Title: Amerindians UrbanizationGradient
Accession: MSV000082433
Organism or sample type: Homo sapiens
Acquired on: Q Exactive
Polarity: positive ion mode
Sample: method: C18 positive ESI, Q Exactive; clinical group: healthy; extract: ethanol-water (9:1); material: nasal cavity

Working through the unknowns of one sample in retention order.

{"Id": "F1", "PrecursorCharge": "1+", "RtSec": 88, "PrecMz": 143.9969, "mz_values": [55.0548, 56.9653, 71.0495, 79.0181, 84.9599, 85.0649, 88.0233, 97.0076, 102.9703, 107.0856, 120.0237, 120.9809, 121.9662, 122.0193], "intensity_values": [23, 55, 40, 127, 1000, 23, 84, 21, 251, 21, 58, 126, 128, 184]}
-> Reads as inorganic or metal-containing ion. Confidence 0.80.

{"Id": "F2", "PrecursorCharge": "1+", "RtSec": 91, "PrecMz": 229.1435, "mz_values": [81.0702, 85.0650, 95.0857, 97.0648, 99.0442, 107.0856, 109.0650, 109.1013, 119.0857, 123.0803, 125.0600, 125.0963, 135.0804, 137.0597, 137.0963, 141.0545, 147.0804, 151.0754, 153.0914, 165.0911, 167.0707, 167.1069, 177.0075, 181.0497, 183.1018, 193.0858, 195.0650, 211.0966], "intensity_values": [590, 481, 672, 332, 673, 403, 691, 472, 347, 829, 354, 358, 413, 381, 376, 322, 634, 418, 376, 866, 1000, 444, 352, 886, 730, 635, 512, 345], "ion": ["C6H9+", "C5H9O+", "C7H11+", "C6H9O+", "C5H7O2+", "C8H11+", "C7H9O+", "C8H13+", "C9H11+", "", "C7H9O2+", "", "C9H11O+ (loss of C3H10O3)", "", "C9H13O+ (loss of C3H8O3)", "C7H9O3+ (loss of C5H12O)", "C10H11O+ (loss of C2H10O3)", "C9H11O2+ (loss of C3H10O2)", "C9H13O2+ (loss of C3H8O2)", "C10H13O2+ (loss of C2H8O2)", "C9H11O3+ (loss of C3H10O)", "C10H15O2+ (loss of C2H6O2)", "", "", "C10H15O3+ (loss of C2H6O)", "", "", ""]}
-> Best ion formula, uncertain: C12H21O4+. Confidence 0.77.

{"Id": "F3", "PrecursorCharge": "1+", "RtSec": 92, "PrecMz": 141.0910, "mz_values": [55.0184, 56.9428, 56.9653, 57.0340, 67.0547, 71.0495, 72.9375, 74.0968, 79.0545, 81.0702, 85.0286, 90.9478, 95.0493, 95.0857, 97.0649, 99.0442, 99.0806, 100.0244, 113.0962, 113.9638, 116.9661, 117.0385, 118.0464, 123.0806, 129.0387, 130.0465, 131.9744, 141.0911], "intensity_values": [150, 60, 216, 170, 148, 106, 166, 153, 80, 370, 140, 106, 314, 620, 1000, 73, 52, 62, 381, 435, 151, 82, 56, 230, 74, 146, 226, 171], "ion": ["C3H3O+ (loss of C5H10O)", "", "", "C3H5O+ (loss of C5H8O)", "C5H7+ (loss of C3H6O2)", "C4H7O+ (loss of C4H6O)", "", "", "C6H7+ (loss of C2H6O2)", "C6H9+ (loss of C2H4O2)", "C4H5O2+ (loss of C4H8)", "", "C6H7O+ (loss of C2H6O)", "C7H11+ (loss of CH2O2)", "C6H9O+ (loss of C2H4O)", "C5H7O2+ (loss of C3H6)", "C6H11O+ (loss of C2H2O)", "", "C7H13O+ (loss of CO)", "", "", "", "", "", "", "", "", "C8H13O2+ (precursor)"]}
-> Likely formula C8H12O2 ([M+H]+, ion C8H13O2+). Confidence 0.75.

{"Id": "F4", "PrecursorCharge": "1+", "RtSec": 92, "PrecMz": 316.2117, "mz_values": [57.0703, 58.0658, 62.0606, 81.0701, 84.0811, 85.0650, 87.0441, 99.0441, 102.0914, 103.0946, 115.0389, 123.1169, 128.1070, 159.0654, 176.0918, 184.1693, 216.1234, 217.1262, 263.0914, 316.2115], "intensity_values": [20, 51, 35, 70, 48, 36, 52, 40, 734, 21, 59, 227, 33, 135, 132, 20, 587, 27, 23, 1000], "ion": ["", "C3H8N+", "C2H8NO+", "C6H9+", "C5H10N+", "C5H9O+", "C4H7O2+", "C5H7O2+", "C5H12NO+", "", "C5H7O3+", "C9H15+", "C7H14NO+", "C7H11O4+", "C7H14NO4+", "", "C10H18NO4+", "", "", "C16H30NO5+ (precursor)"]}
-> Tentatively COC(=O)CCC(=O)OCCN1C(C)(C)CC(O)CC1(C)C (C16H29NO5, [M+H]+). Class: Fatty Acyls. Confidence 0.61.
Ranked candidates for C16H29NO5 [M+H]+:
  COC(=O)CCC(=O)OCCN1C(C)(C)CC(O)CC1(C)C (0.61)
  C=C(CC(=O)OC)OOCCN1C(C)(C)CC(O)CC1(C)C (0.07)
  COC(=O)CCC(=O)OCCN1C(C)(C)CCC(O)C1(C)C (0.05)
  something else (0.27)

{"Id": "F5", "PrecursorCharge": "1+", "RtSec": 99, "PrecMz": 178.1227, "mz_values": [58.0657, 59.0735, 91.0543, 117.0573, 119.0493, 120.0525, 132.0809, 133.1013, 134.0965, 147.0442, 160.0759, 178.1228], "intensity_values": [191, 19, 117, 13, 498, 11, 36, 12, 33, 33, 215, 1000], "ion": ["C3H8N+", "", "C7H7+ (loss of C4H9NO)", "", "C8H7O+ (loss of C3H9N)", "", "C9H10N+ (loss of C2H6O)", "", "C9H12N+ (loss of C2H4O)", "", "", "C11H16NO+ (precursor)"]}
-> Likely formula C11H16NO ([M]+, ion C11H16NO+). Confidence 0.77.
Ranked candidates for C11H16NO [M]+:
  (2-formylphenyl)methyl-trimethylazanium, C[N+](C)(C)Cc1ccccc1C=O (0.19)
  (3-formylphenyl)methyl-trimethylazanium, C[N+](C)(C)Cc1cccc(C=O)c1 (0.05)
  trimethyl(phenacyl)azanium, C[N+](C)(C)CC(=O)c1ccccc1 (0.03)
  something else (0.73)

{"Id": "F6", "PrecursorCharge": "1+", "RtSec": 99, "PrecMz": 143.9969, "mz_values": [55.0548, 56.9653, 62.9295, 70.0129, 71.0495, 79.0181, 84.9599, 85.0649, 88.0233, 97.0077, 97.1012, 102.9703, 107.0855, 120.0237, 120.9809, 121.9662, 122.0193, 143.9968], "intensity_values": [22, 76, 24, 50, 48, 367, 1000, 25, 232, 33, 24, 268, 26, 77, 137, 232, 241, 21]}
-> Reads as inorganic or metal-containing ion. A better scan would help confirm this. Confidence 0.78.

{"Id": "F7", "PrecursorCharge": "1+", "RtSec": 101, "PrecMz": 317.1231, "mz_values": [62.0605, 69.0338, 81.0337, 87.0442, 97.0286, 102.0915, 103.0946, 115.0391, 123.1169, 153.0548, 167.0705, 170.0576, 178.0626, 181.0857, 182.0576, 185.0809, 192.0785, 194.0575, 195.0642, 197.0810, 209.0810, 220.0740, 221.0813, 227.0917, 235.0966, 251.0917, 263.0912, 281.1017], "intensity_values": [69, 53, 147, 57, 55, 1000, 75, 90, 210, 65, 152, 117, 127, 68, 193, 179, 55, 588, 60, 405, 413, 54, 99, 84, 100, 124, 333, 135], "ion": ["", "C4H5O+", "C5H5O+", "C4H7O2+", "C5H5O2+", "", "", "C5H7O3+", "C9H15+", "C8H9O3+", "C9H11O3+", "C8H10O4+•", "C10H10O3+•", "C10H13O3+", "C9H10O4+•", "C9H13O4+", "", "C10H10O4+•", "", "C10H13O4+", "C11H13O4+", "", "C12H13O4+ (loss of C2H8O4)", "C11H15O5+ (loss of C3H6O3)", "C13H15O4+ (loss of CH6O4)", "C13H15O5+ (loss of CH6O3)", "C14H15O5+ (loss of 3 H2O)", "C14H17O6+ (loss of 2 H2O)"]}
-> Likely formula C14H20O8 ([M+H]+, ion C14H21O8+). Confidence 0.96.

{"Id": "F8", "PrecursorCharge": "1+", "RtSec": 109, "PrecMz": 274.2009, "mz_values": [58.0658, 74.0604, 93.0700, 95.0493, 95.0856, 99.0442, 101.0598, 107.0856, 109.0652, 111.0805, 123.0804, 125.0597, 133.1015, 135.0803, 151.1119, 153.0912, 169.1225, 175.1123, 179.0707, 193.1222, 195.1014, 211.1329, 221.1174, 232.9279, 239.0917, 239.1278, 250.9385, 274.2007], "intensity_values": [128, 148, 88, 475, 99, 456, 158, 77, 248, 97, 81, 72, 109, 157, 174, 1000, 219, 118, 120, 142, 106, 786, 143, 142, 104, 119, 83, 215], "ion": ["", "", "C7H9+", "C6H7O+", "C7H11+", "C5H7O2+", "C5H9O2+", "C8H11+", "C7H9O+", "C7H11O+", "", "C7H9O2+", "", "C9H11O+", "", "", "C10H17O2+", "C12H15O+ (loss of C2H13NO3)", "", "C12H17O2+ (loss of C2H11NO2)", "", "C12H19O3+ (loss of C2H9NO)", "", "", "", "", "", "C14H28NO4+ (precursor)"]}
-> Composition C14H28NO4+; not identified further. A better scan would help confirm this. Confidence 0.93.

{"Id": "F9", "PrecursorCharge": "1+", "RtSec": 113, "PrecMz": 257.1389, "mz_values": [71.0494, 81.0700, 85.0649, 93.0702, 95.0492, 95.0857, 97.0650, 99.0441, 105.0698, 107.0856, 109.0649, 111.0805, 123.0803, 123.1170, 125.0960, 133.0648, 137.0598, 141.0909, 143.0944, 161.0964, 165.0911, 179.1059, 181.0862, 202.1083, 221.1175, 239.0560, 239.1265, 257.1373], "intensity_values": [174, 254, 210, 156, 267, 234, 266, 757, 264, 285, 199, 415, 309, 213, 337, 647, 1000, 342, 197, 199, 471, 161, 150, 175, 216, 158, 272, 398], "ion": ["C4H7O+", "C6H9+", "C5H9O+", "C7H9+", "C6H7O+", "C7H11+", "C6H9O+", "C5H7O2+", "C8H9+", "C8H11+", "C7H9O+", "C7H11O+", "", "C9H15+", "", "C9H9O+", "C8H9O2+", "C8H13O2+", "", "C11H13O+ (loss of C2H8O4)", "C10H13O2+ (loss of C3H8O3)", "C11H15O2+ (loss of C2H6O3)", "C10H13O3+ (loss of C3H8O2)", "", "C13H17O3+ (loss of 2 H2O)", "", "", "C13H21O5+ (precursor)"]}
-> Likely formula C13H20O5 ([M+H]+, ion C13H21O5+). Confidence 0.82.

{"Id": "F10", "PrecursorCharge": "1+", "RtSec": 113, "PrecMz": 299.1472, "mz_values": [71.0496, 95.0492, 95.0857, 97.0648, 99.0443, 101.0597, 107.0494, 107.0857, 109.0650, 111.0806, 123.0424, 123.0804, 135.0807, 139.0757, 149.0600, 153.0917, 158.9967, 181.0860, 185.0815, 194.0576, 203.0712, 209.0811, 213.0773, 245.1167, 263.1275, 268.0696, 281.1367, 299.1467], "intensity_values": [53, 114, 79, 64, 188, 49, 49, 62, 62, 50, 56, 70, 57, 50, 97, 48, 55, 65, 85, 134, 49, 60, 85, 48, 58, 81, 143, 1000], "ion": ["C4H7O+", "C6H7O+", "C7H11+", "C6H9O+", "C5H7O2+", "C5H9O2+", "C7H7O+", "C8H11+", "C7H9O+", "C7H11O+", "C5H8NaO2+", "", "C9H11O+", "C8H11O2+", "C9H9O2+", "C9H13O2+", "", "C10H13O3+", "C9H13O4+", "", "", "", "", "", "", "", "C13H22NaO5+ (loss of H2O)", "C13H24NaO6+ (precursor)"]}
-> Best ion formula, uncertain: C13H24NaO6+. A better scan would help confirm this. Confidence 0.65.

{"Id": "F11", "PrecursorCharge": "1+", "RtSec": 115, "PrecMz": 347.1495, "mz_values": [153.0552, 183.0806, 185.0809, 196.0065, 199.0758, 209.0972, 211.0756, 212.0787, 225.0915, 233.0969, 235.0751, 247.1118, 249.0910, 251.1066, 253.0859, 257.0962, 265.1197, 267.1007, 269.1172, 275.1064, 293.1161, 311.1265], "intensity_values": [30, 34, 73, 39, 23, 20, 1000, 44, 119, 28, 28, 22, 27, 110, 171, 68, 23, 22, 51, 140, 51, 56], "ion": ["", "", "C9H13O4+", "", "", "", "C14H11O2+", "", "C15H13O2+", "", "", "", "", "C17H15O2+ (loss of C2H8O4)", "C16H13O3+ (loss of C3H10O3)", "C19H13O+ (loss of H10O5)", "", "", "C17H17O3+ (loss of C2H6O3)", "C19H15O2+ (loss of H8O4)", "C19H17O3+ (loss of 3 H2O)", "C19H19O4+ (loss of 2 H2O)"]}
-> [M+H]+ of C19H22O6; a weak lead is Oc1ccc2cc1-c1cc(ccc1O)CC(O)C(O)CC(O)C(O)C2 or something close to it. Confidence 0.51.
Ranked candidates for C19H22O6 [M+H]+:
  Oc1ccc2cc1-c1cc(ccc1O)CC(O)C(O)CC(O)C(O)C2 (0.35)
  Oc1ccc2cc1-c1cc(ccc1O)CC(O)C(O)C(O)CC(O)C2 (0.11)
  something else (0.54)

{"Id": "F12", "PrecursorCharge": "1+", "RtSec": 118, "PrecMz": 304.2112, "mz_values": [95.0493, 95.0855, 97.0648, 99.0441, 101.0599, 107.0854, 109.0648, 111.0808, 123.0803, 125.0596, 127.0755, 137.0597, 141.0908, 151.0753, 153.0914, 163.1122, 165.0909, 181.1222, 183.1022, 205.1226, 211.1333, 223.1331, 233.1169, 241.1437, 251.1278, 259.1546, 269.1380, 304.2119], "intensity_values": [271, 384, 330, 586, 328, 268, 356, 370, 355, 229, 270, 280, 249, 223, 246, 262, 260, 312, 344, 487, 225, 1000, 327, 699, 700, 335, 312, 331], "ion": ["C6H7O+", "C7H11+", "C6H9O+", "C5H7O2+", "C5H9O2+", "C8H11+", "C7H9O+", "C7H11O+", "", "C7H9O2+", "C7H11O2+", "C8H9O2+", "C8H13O2+", "C9H11O2+", "C9H13O2+", "C11H15O+", "C10H13O2+", "", "", "C13H17O2+ (loss of C2H13NO3)", "C12H19O3+ (loss of C3H11NO2)", "C13H19O3+ (loss of C2H11NO2)", "", "C13H21O4+ (loss of C2H9NO)", "", "C13H23O5+ (loss of C2H7N)", "", "C15H30NO5+ (precursor)"]}
-> Best ion formula, uncertain: C15H30NO5+. A better scan would help confirm this. Confidence 0.87.

{"Id": "F13", "PrecursorCharge": "1+", "RtSec": 120, "PrecMz": 274.2010, "mz_values": [71.0495, 81.0700, 95.0493, 95.0856, 97.0649, 99.0439, 101.0598, 109.0650, 111.0807, 123.0804, 133.0646, 137.0596, 141.0909, 147.1168, 153.0908, 158.9963, 161.0961, 165.0909, 175.1119, 179.1066, 193.1223, 203.1065, 211.1324, 221.1171, 232.9284, 239.0917, 239.1277, 250.9404], "intensity_values": [379, 292, 671, 337, 293, 915, 259, 417, 364, 392, 290, 386, 323, 311, 624, 272, 325, 374, 276, 302, 302, 412, 368, 920, 782, 489, 1000, 406], "ion": ["C4H7O+", "C6H9+", "C6H7O+", "C7H11+", "C6H9O+", "C5H7O2+", "C5H9O2+", "C7H9O+", "C7H11O+", "", "C9H9O+", "C8H9O2+", "C8H13O2+", "C11H15+", "", "", "C11H13O+", "", "C12H15O+ (loss of C2H13NO3)", "C11H15O2+ (loss of C3H13NO2)", "C12H17O2+ (loss of C2H11NO2)", "", "C12H19O3+ (loss of C2H9NO)", "", "", "", "", ""]}
-> Best ion formula, uncertain: C14H28NO4+. A better scan would help confirm this. Confidence 0.76.

{"Id": "F14", "PrecursorCharge": "1+", "RtSec": 121, "PrecMz": 290.1957, "mz_values": [71.0496, 81.0701, 95.0492, 99.0439, 107.0856, 109.0649, 111.0806, 119.0855, 121.1011, 123.0442, 123.0806, 127.0753, 135.0803, 139.0391, 147.0441, 149.0962, 153.0913, 165.0550, 165.0909, 183.1017, 191.1067, 195.1017, 209.1179, 209.1538, 227.1643, 237.1116, 249.0242, 255.1225], "intensity_values": [155, 99, 148, 278, 120, 150, 96, 104, 92, 523, 170, 141, 94, 1000, 150, 142, 86, 173, 134, 209, 112, 128, 211, 207, 85, 233, 100, 241], "ion": ["C4H7O+", "C6H9+", "C6H7O+", "C5H7O2+", "C8H11+", "C7H9O+", "C7H11O+", "C9H11+", "", "C7H7O2+", "", "C7H11O2+", "C9H11O+", "C7H7O3+", "C9H7O2+", "C10H13O+", "C9H13O2+", "", "", "", "C12H15O2+ (loss of C2H13NO3)", "C11H15O3+ (loss of C3H13NO2)", "C12H17O3+ (loss of C2H11NO2)", "C13H21O2+ (loss of CH7NO3)", "C13H23O3+ (loss of CH5NO2)", "", "", ""]}
-> Best ion formula, uncertain: C14H28NO5+. A better scan would help confirm this. Confidence 0.81.

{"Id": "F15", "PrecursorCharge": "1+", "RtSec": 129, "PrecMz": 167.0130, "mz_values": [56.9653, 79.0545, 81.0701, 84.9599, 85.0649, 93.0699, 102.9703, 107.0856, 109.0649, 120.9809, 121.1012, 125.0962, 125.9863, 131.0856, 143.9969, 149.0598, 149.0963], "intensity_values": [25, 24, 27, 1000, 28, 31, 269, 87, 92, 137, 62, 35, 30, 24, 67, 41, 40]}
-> Reads as inorganic or metal-containing ion. Confidence 0.80.

{"Id": "F16", "PrecursorCharge": "1+", "RtSec": 133, "PrecMz": 183.1019, "mz_values": [69.0703, 71.0495, 81.0701, 93.0700, 95.0492, 95.0856, 97.0649, 99.0441, 105.0700, 107.0492, 109.1012, 113.9638, 117.0385, 119.0856, 123.0442, 123.0805, 125.0598, 131.9743, 137.0962, 140.0469, 141.9587, 142.0645, 147.0805, 151.0696, 155.0704, 159.9693, 165.0912, 183.1038], "intensity_values": [155, 106, 290, 208, 841, 457, 200, 309, 112, 183, 107, 696, 215, 258, 1000, 510, 424, 358, 322, 253, 121, 130, 223, 202, 287, 156, 476, 230], "ion": ["C5H9+", "C4H7O+", "C6H9+", "C7H9+ (loss of C3H6O3)", "C6H7O+ (loss of C4H8O2)", "C7H11+ (loss of C3H4O3)", "C6H9O+ (loss of C4H6O2)", "C5H7O2+ (loss of C5H8O)", "C8H9+ (loss of C2H6O3)", "C7H7O+ (loss of C3H8O2)", "C8H13+ (loss of C2H2O3)", "", "", "C9H11+ (loss of CH2O2 + H2O)", "C7H7O2+ (loss of C3H8O)", "", "C7H9O2+ (loss of C3H6O)", "", "C9H13O+ (loss of CH2O2)", "C7H8O3+•", "", "", "C10H11O+ (loss of 2 H2O)", "", "C8H11O3+ (loss of C2H4)", "", "C10H13O2+ (loss of H2O)", "C10H15O3+ (precursor)"]}
-> Likely formula C10H14O3 ([M+H]+, ion C10H15O3+). Confidence 0.78.

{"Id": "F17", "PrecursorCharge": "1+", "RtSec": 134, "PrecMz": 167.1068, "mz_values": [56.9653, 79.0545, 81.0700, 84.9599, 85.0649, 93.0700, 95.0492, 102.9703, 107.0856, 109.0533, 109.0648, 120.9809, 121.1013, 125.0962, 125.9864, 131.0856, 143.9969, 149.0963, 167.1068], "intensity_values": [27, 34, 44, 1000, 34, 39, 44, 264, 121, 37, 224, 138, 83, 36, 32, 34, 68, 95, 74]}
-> Likely formula C10H14O2 ([M+H]+, ion C10H15O2+). Much of the strong signal is not assigned to this ion.

{"Id": "F18", "PrecursorCharge": "1+", "RtSec": 140, "PrecMz": 241.1434, "mz_values": [71.0495, 81.0701, 83.0494, 93.0700, 95.0492, 95.0855, 99.0441, 107.0856, 109.0649, 119.0856, 121.1012, 123.0805, 125.0962, 137.0962, 143.1068, 145.1013, 159.1169, 163.1120, 165.0911, 199.0636, 205.1223, 217.0750, 218.0782, 223.1332, 235.0855, 241.1412], "intensity_values": [134, 27, 37, 26, 46, 25, 1000, 311, 39, 28, 27, 30, 368, 22, 47, 21, 22, 42, 41, 39, 42, 133, 22, 46, 56, 42], "ion": ["C4H7O+", "", "", "", "C6H7O+", "", "C5H7O2+", "C8H11+", "", "", "", "", "", "", "C8H15O2+ (loss of C5H6O2)", "", "", "C11H15O+ (loss of C2H6O3)", "C10H13O2+ (loss of C3H8O2)", "", "C13H17O2+ (loss of 2 H2O)", "", "", "C13H19O3+ (loss of H2O)", "", "C13H21O4+ (precursor)"]}
-> Likely formula C13H20O4 ([M+H]+, ion C13H21O4+). Confidence 0.83.
Ranked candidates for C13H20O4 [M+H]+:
  6,6-dimethylundecane-2,5,7,10-tetrone, CC(=O)CCC(=O)C(C)(C)C(=O)CCC(C)=O (in silico) (0.13)
  tridecane-2,5,9,12-tetrone, CC(=O)CCC(=O)CCCC(=O)CCC(C)=O (0.08)
  CC12CCC3(OO1)C(C)(C)CCC(=O)C3(C)O2 (0.03)
  something else (0.76)

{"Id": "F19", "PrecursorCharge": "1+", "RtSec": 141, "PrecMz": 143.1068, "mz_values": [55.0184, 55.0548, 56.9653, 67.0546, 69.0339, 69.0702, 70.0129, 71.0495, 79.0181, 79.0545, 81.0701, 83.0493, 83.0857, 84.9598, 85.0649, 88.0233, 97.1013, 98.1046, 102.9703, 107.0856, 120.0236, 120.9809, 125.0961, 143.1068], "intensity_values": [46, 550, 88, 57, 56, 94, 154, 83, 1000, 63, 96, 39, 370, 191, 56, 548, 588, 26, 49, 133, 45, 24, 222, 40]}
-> Likely formula C8H14O2 ([M+H]+, ion C8H15O2+). Much of the strong signal is not assigned to this ion.
